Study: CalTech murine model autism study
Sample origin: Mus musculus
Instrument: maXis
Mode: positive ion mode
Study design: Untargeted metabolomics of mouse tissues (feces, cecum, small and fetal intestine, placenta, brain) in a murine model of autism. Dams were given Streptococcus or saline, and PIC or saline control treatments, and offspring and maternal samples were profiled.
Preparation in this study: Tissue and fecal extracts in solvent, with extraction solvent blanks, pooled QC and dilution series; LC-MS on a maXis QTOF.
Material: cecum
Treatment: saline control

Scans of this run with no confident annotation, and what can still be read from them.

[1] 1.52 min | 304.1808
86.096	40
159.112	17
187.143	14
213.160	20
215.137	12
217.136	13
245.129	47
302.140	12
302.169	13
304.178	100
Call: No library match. Formula: undetermined. Small ions: 86.096 C5H12N+. Possible markers: 86.096 (leucine or isoleucine immonium).

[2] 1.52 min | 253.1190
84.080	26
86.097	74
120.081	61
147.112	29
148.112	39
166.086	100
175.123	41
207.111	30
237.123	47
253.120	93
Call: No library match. Formula: undetermined. Small ions: 148.112 C10H14N+, 120.081 C8H10N+. Possible markers: 120.081 (phenylalanine immonium).

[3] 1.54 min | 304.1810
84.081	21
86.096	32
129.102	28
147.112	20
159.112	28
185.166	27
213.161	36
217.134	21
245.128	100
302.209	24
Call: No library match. Formula: undetermined. Small ions: 159.112 C7H15N2O2+, 147.112 C6H15N2O2+, 129.102 C6H13N2O+, 86.096 C5H12N+, 84.081 C5H10N+. Possible markers: 86.096 (leucine or isoleucine immonium), 84.081 (lysine or pipecolate immonium).

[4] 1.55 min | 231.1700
84.081	1	C5H10N+ (C6H13NO3 lost)
86.097	30	C5H12N+ (C6H11NO3 lost)
87.099	1
116.070	6	C5H10NO2+ (C6H13NO lost)
117.073	2
118.084	1
132.102	8	C6H14NO2+ (C5H9NO lost)
147.114	2
185.165	8	C10H21N2O+ (CH2O2 lost)
231.170	100	precursor
Call: C11H23N2O3+; most likely C11H22N2O3 as [M+H]+. No structure assigned. Class: Carboxylic acids and derivatives.
Structure candidates for C11H22N2O3 [M+H]+, most likely first: 30% CCCCNCC(=O)NC(C(=O)O)C(C)C; 12% Leucylvaline, CC(C)CC(N)C(=O)NC(C(=O)O)C(C)C; 7% H-Ile-Val-OH, CCC(C)C(N)C(=O)NC(C(=O)O)C(C)C; 4% Valylleucine, CC(C)CC(NC(=O)C(N)C(C)C)C(=O)O; 47% something else

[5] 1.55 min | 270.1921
86.097	5	C5H12N+ (C7H12N4O2 lost)
116.069	4
136.076	5	C8H10NO+ (C4H14N4O lost)
138.126	4
183.148	22	C10H19N2O+ (C2H5N3O lost)
184.152	5
211.145	67	C11H19N2O2+ (CH5N3 lost)
212.148	8
253.167	9	C12H21N4O2+ (NH3 lost)
270.191	100	precursor
Call: Tentatively cyclo(L-Leu-Arg), CC(C)CC1NC(=O)C(CCCNC(=N)N)NC1=O or a related isomer (C12H23N5O2, [M+H]+). Class: Carboxylic acids and derivatives.
Structure candidates for C12H23N5O2 [M+H]+, most likely first: 36% cyclo(L-Leu-Arg), CC(C)CC1NC(=O)C(CCCNC(=N)N)NC1=O; 8% CCC(C)C1NC(=O)C(CCCNC(=N)N)NC1=O (in silico); 56% something else

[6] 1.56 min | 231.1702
86.097	37	C5H12N+ (C6H11NO3 lost)
87.101	4
116.070	5	C5H10NO2+ (C6H13NO lost)
117.074	4
132.102	7	C6H14NO2+ (C5H9NO lost)
185.165	7	C10H21N2O+ (CH2O2 lost)
231.170	100	precursor
Call: C11H23N2O3+; most likely C11H22N2O3 as [M+H]+. No structure assigned. Class: Carboxylic acids and derivatives.
Structure candidates for C11H22N2O3 [M+H]+, most likely first: 30% CCCCNCC(=O)NC(C(=O)O)C(C)C; 12% Leucylvaline, CC(C)CC(N)C(=O)NC(C(=O)O)C(C)C; 7% H-Ile-Val-OH, CCC(C)C(N)C(=O)NC(C(=O)O)C(C)C; 4% Valylleucine, CC(C)CC(NC(=O)C(N)C(C)C)C(=O)O; 47% something else

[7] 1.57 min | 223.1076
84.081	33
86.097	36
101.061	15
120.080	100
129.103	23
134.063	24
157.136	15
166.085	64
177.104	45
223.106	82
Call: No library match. Formula: undetermined. Small ions: 129.103 C6H13N2O+, 84.081 C5H10N+. Possible markers: 84.081 (lysine or pipecolate immonium).

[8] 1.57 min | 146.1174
84.079	6
86.096	58	C5H12N+ (C2H4O2 lost)
87.100	3
93.054	3
100.023	4
118.067	5
128.031	4
128.075	3
130.086	6	C6H12NO2+ (CH4 lost)
146.117	100	precursor
Call: Ion formula probably C7H16NO2+. A better scan would help confirm this.

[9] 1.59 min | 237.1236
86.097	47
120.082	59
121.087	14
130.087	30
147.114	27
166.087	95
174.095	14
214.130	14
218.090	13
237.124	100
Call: Ion formula probably C12H17N2O3+.

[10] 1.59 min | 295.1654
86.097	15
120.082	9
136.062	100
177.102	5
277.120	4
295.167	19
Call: Composition C15H23N2O4+; not identified further. A better scan would help confirm this.

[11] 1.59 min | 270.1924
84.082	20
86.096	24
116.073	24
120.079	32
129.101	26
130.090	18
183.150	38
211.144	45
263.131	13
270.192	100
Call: Composition C12H24N5O2+; not identified further. A better scan would help confirm this.

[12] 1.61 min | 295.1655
86.097	12	C5H12N+
120.081	7	C8H10N+ (C7H13NO4 lost)
136.062	100	C7H8N2O+•
177.103	6
272.172	6
277.118	4
295.165	17	precursor
Call: C15H23N2O4+; most likely C15H22N2O4 as [M+H]+. No structure assigned. Class: Carboxylic acids and derivatives. A better scan would help confirm this.
Structure candidates for C15H22N2O4 [M+H]+, most likely first: 29% H-Leu-Tyr-OH, CC(C)CC(N)C(=O)NC(Cc1ccc(O)cc1)C(=O)O; 5% Ile-Tyr, CCC(C)C(N)C(=O)NC(Cc1ccc(O)cc1)C(=O)O; 4% H-Tyr-Leu-OH, CC(C)CC(NC(=O)C(N)Cc1ccc(O)cc1)C(=O)O; 62% something else

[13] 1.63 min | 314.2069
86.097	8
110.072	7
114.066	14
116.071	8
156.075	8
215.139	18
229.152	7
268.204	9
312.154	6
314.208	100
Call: Ion formula probably C15H28N3O4+.

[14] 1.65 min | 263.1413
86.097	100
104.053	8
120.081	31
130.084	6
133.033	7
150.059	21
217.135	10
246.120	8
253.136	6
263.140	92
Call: Ion formula probably C11H21N2O5+. What was isolated is the M+2 isotope of that ion.

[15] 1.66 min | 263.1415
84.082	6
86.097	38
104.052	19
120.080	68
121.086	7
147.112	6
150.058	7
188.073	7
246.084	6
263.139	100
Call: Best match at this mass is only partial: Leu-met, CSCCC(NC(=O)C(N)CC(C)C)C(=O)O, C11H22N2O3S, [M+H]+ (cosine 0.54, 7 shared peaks). Formula candidates: C11H23N2O3S+ (score 0.72, explains 47%). The first would be C11H22N2O3S as [M+H]+. If C11H23N2O3S+: fragments: 188.073 C8H14NO2S+, 150.058 C5H12NO2S+, 147.112 C6H15N2O2+, 120.080 C8H10N+, 104.052 C4H10NS+, 86.097 C5H12N+.

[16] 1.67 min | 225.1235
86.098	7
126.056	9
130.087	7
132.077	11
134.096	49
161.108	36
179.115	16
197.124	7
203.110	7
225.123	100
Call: Ion formula probably C11H17N2O3+.

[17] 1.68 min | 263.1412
86.097	44	C5H12N+ (C6H11NO3S lost)
104.053	32	C4H10NS+ (C7H13NO3 lost)
116.073	11
120.081	89	C8H10N+ (C3H13NO3S lost)
129.105	12
150.060	11
170.060	12
188.071	10
189.071	9
263.142	100	precursor
Call: Ion formula probably C11H23N2O3S+. Class: Carboxylic acids and derivatives. A better scan would help confirm this.

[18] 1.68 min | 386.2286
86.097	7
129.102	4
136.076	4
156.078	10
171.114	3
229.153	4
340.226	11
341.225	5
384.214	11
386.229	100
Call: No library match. Formula: undetermined. Small ions: 136.076 C8H10NO+, 129.102 C6H13N2O+, 86.097 C5H12N+. Possible markers: 136.076 (tyrosine immonium), 86.097 (leucine or isoleucine immonium).

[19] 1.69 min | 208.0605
134.062	4
144.045	5	C9H6NO+ (CH2O2 + H2O lost)
162.055	100	C9H8NO2+ (CH2O2 lost)
163.059	9
190.051	9
208.060	56	precursor
Call: C10H10NO4+; most likely C10H9NO4 as [M+H]+. No structure assigned. A better scan would help confirm this.

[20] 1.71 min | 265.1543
104.052	7
116.074	5
120.081	100	C8H10N+ (C6H11NO3 lost)
121.084	14
265.155	40	precursor
Call: C14H21N2O3+; most likely C14H20N2O3 as [M+H]+. No structure assigned. A better scan would help confirm this.

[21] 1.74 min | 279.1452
84.082	11
86.096	29	C5H12N+ (C8H7N3O3 lost)
114.067	100
120.080	17	C8H10N+ (C5H9N3O3 lost)
123.045	7
129.103	19	C6H13N2O+ (C7H6N2O2 lost)
136.075	8	C8H10NO+ (C5H9N3O2 lost)
148.121	6
237.124	8	C12H17N2O3+ (CH2N2 lost)
279.145	93	precursor
Call: Ion formula probably C13H19N4O3+. A better scan would help confirm this.

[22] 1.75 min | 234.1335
86.096	9	C5H12N+ (C5H8O5 lost)
88.040	4	C3H6NO2+ (C7H14O3 lost)
103.077	5
104.071	51	C4H10NO2+ (C6H10O3 lost)
124.075	4
130.048	5
198.113	8	C10H16NO3+ (2 H2O lost)
202.106	10
216.123	12	C10H18NO4+ (H2O lost)
234.133	100	precursor
Call: [M+H]+ of C10H19NO5; best candidate, uncertain: Methyl pantothenate, COC(=O)CCNC(=O)C(O)C(C)(C)CO. Class: Carboxylic acids and derivatives.
Structure candidates for C10H19NO5 [M+H]+, most likely first: 60% Methyl pantothenate, COC(=O)CCNC(=O)C(O)C(C)(C)CO; 40% something else

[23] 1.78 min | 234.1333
104.071	38	C4H10NO2+ (C6H10O3 lost)
124.078	4
130.051	3
146.115	8
173.124	4
184.096	6	C9H14NO3+ (CH6O2 lost)
202.109	11
203.112	3
216.122	9
234.133	100	precursor
Call: C10H20NO5+; most likely C10H19NO5 as [M+H]+. No structure assigned. Class: Carboxylic acids and derivatives.
Structure candidates for C10H19NO5 [M+H]+, most likely first: 14% Methyl pantothenate, COC(=O)CCNC(=O)C(O)C(C)(C)CO; 11% Hopantenic acid, CC(C)(CO)C(O)C(=O)NCCCC(=O)O; 75% something else

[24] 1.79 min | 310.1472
84.082	2	C5H10N+
86.098	3
100.020	2
120.080	4	C8H10N+ (C8H14O3S lost)
146.027	33	C5H8NO2S+ (C11H16O lost)
147.113	2
173.127	2
292.165	2
308.153	2
310.147	100	precursor
Call: Ion formula probably C16H24NO3S+.
Structure candidates for C16H23NO3S [M+H]+, most likely first: 14% CCC(C)(C)c1ccc(OCC2NC(C(=O)O)CS2)cc1; 86% something else

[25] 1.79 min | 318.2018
86.096	52	C5H12N+
129.104	13
159.113	100	C7H15N2O2+ (C7H13NO3 lost)
160.115	16
173.129	12
187.107	77	C8H15N2O3+ (C6H13NO2 lost)
199.180	14	C11H23N2O+ (C3H5NO4 lost)
219.113	12	C12H15N2O2+ (C2H13NO3 lost)
227.177	19
318.198	19	precursor
Call: C14H28N3O5+; most likely C14H27N3O5 as [M+H]+. No structure assigned. Class: Carboxylic acids and derivatives. A better scan would help confirm this.
Structure candidates for C14H27N3O5 [M+H]+, most likely first: 23% Ser-Val-Leu, CC(C)CC(NC(=O)C(NC(=O)C(N)CO)C(C)C)C(=O)O; 11% Ser-Val-Ile, CCC(C)C(NC(=O)C(NC(=O)C(N)CO)C(C)C)C(=O)O; 66% something else

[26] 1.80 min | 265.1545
116.068	3
117.074	2
120.080	21	C8H10N+ (C6H11NO3 lost)
121.083	3
166.085	36	C9H12NO2+ (C5H9NO lost)
167.089	7
177.055	2	C10H9O3+ (C4H12N2 lost)
219.148	4	C13H19N2O+ (CH2O2 lost)
263.142	3
265.154	100	precursor
Call: C14H21N2O3+; most likely C14H20N2O3 as [M+H]+. No structure assigned. A better scan would help confirm this.

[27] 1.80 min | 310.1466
84.081	5	C5H10N+
86.097	7	C5H12N+
100.021	3	C4H6NS+
129.101	4
146.027	32	C5H8NO2S+ (C11H16O lost)
173.128	2
211.110	4
215.135	3
308.159	4
310.146	100	precursor
Call: C16H24NO3S+; most likely C16H23NO3S as [M+H]+. No structure assigned. A better scan would help confirm this.
Structure candidates for C16H23NO3S [M+H]+, most likely first: 13% CCC(C)(C)c1ccc(OCC2NC(C(=O)O)CS2)cc1; 3% Cc1ccc(C(C)(C)C)c(OCC2NC(C(=O)O)CS2)c1; 84% something else

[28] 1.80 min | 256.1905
84.080	2	C5H10N+ (C9H16O3 lost)
86.097	6	C5H12N+ (C9H14O3 lost)
123.049	2
130.086	4	C6H12NO2+ (C8H14O lost)
176.081	2
180.139	2
220.169	11	C14H22NO+ (2 H2O lost)
237.154	2
238.181	19	C14H24NO2+ (H2O lost)
256.190	100	precursor
Call: Ion formula probably C14H26NO3+.

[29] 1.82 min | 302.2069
86.096	33	C5H12N+
132.102	20	C6H14NO2+ (C8H14N2O2 lost)
143.117	87	C7H15N2O+ (C7H13NO3 lost)
171.111	100
172.115	13
185.127	25
195.089	10
231.169	9	C11H23N2O3+ (C3H5NO lost)
300.215	9
302.206	40	precursor
Call: Ion formula probably C14H28N3O4+. A better scan would help confirm this.
Structure candidates for C14H27N3O4 [M+H]+, most likely first: 5% Ile-Gly-Ile, CCC(C)C(N)C(=O)NCC(=O)NC(C(=O)O)C(C)CC; 4% Gly-Ile-Ile, CCC(C)C(NC(=O)C(NC(=O)CN)C(C)CC)C(=O)O; 3% CC(C)CC(N)C(=O)NCC(=O)NC(CC(C)C)C(=O)O; 3% Ile-Gly-Leu, CCC(C)C(N)C(=O)NCC(=O)NC(CC(C)C)C(=O)O; 85% something else

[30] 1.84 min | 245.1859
86.097	100	C5H12N+ (C7H13NO3 lost)
87.099	4
132.102	7	C6H14NO2+ (C6H11NO lost)
199.180	5	C11H23N2O+ (CH2O2 lost)
245.185	98	precursor
Call: Tentatively H-Leu-Ile-OH, CCC(C)C(NC(=O)C(N)CC(C)C)C(=O)O or a related isomer (C12H24N2O3, [M+H]+). Class: Carboxylic acids and derivatives.
Structure candidates for C12H24N2O3 [M+H]+, most likely first: 6% Isoleucylisoleucine, CCC(C)C(N)C(=O)NC(C(=O)O)C(C)CC; 5% Leucylleucine, CC(C)CC(N)C(=O)NC(CC(C)C)C(=O)O; 5% H-Leu-Ile-OH, CCC(C)C(NC(=O)C(N)CC(C)C)C(=O)O; 4% H-Ile-Leu-OH, CCC(C)C(N)C(=O)NC(CC(C)C)C(=O)O; 80% something else
